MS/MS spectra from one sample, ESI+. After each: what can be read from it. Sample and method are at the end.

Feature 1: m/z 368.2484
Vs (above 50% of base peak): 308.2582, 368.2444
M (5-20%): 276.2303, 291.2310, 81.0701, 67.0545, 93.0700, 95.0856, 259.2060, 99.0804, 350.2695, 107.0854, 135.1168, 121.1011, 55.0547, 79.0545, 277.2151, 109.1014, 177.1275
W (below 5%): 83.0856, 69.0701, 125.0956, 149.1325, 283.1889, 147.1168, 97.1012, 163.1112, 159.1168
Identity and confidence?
Low-mass fragments fit 109.1014 C8H13+, 107.0854 C8H11+, 99.0804 C6H11O+, 95.0856 C7H11+, 93.0700 C7H9+, 81.0701 C6H9+, 79.0545 C6H7+, 67.0545 C5H7+, 55.0547 C4H7+. No confident formula. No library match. Retention 314 s.

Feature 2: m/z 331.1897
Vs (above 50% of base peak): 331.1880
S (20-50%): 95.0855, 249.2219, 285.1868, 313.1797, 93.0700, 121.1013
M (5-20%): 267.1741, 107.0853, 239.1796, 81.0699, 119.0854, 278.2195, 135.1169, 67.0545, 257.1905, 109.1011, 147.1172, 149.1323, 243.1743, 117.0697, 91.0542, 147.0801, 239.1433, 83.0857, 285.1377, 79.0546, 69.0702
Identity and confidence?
Mass differences fit H2O to 313.1797, CH2O2 + H2O to 267.1741, C2H2O3 to 257.1905. Low-mass fragments fit 149.1323 C11H17+, 119.0854 C9H11+, 117.0697 C9H9+, 109.1011 C8H13+, 107.0853 C8H11+, 95.0855 C7H11+, 93.0700 C7H9+, 91.0542 C7H7+, 83.0857 C6H11+, 81.0699 C6H9+, 79.0546 C6H7+, 69.0702 C5H9+, 67.0545 C5H7+. Commonly read as 91.0542 (benzyl or tropylium), though other structures fit. No confident formula. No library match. Retention 321 s.

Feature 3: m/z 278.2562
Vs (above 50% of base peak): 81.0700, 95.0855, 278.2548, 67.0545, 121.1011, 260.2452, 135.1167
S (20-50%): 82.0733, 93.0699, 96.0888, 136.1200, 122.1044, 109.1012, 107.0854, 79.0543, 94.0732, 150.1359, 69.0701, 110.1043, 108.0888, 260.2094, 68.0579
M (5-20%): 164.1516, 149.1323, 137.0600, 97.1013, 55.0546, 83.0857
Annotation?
Tentative composition C19H33O+. The selected precursor is its M+1 isotope peak. Retention 303 s.

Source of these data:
Source given for the study: environmental samples
MS platform: Q Exactive
Preparation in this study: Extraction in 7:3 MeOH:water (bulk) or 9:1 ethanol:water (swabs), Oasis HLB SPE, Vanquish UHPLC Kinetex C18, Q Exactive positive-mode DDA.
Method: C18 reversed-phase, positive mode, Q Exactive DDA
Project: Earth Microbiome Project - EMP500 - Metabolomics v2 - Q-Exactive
